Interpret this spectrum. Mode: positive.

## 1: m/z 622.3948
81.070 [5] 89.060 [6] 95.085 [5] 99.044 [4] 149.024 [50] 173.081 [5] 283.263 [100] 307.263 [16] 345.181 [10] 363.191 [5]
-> By mass alone: 173.081 C8H13O4+, 89.060 C4H9O2+, 81.070 C6H9+. Formula: undetermined. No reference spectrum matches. Observed at 11.3 min.

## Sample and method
Source: Pseudo-nitzschia subpacifica
MS platform: Q-Exactive
Extract: filtered (DOM)
Material: culture dissolved organic matter
Study: Pseudonitzschia Metabolomes
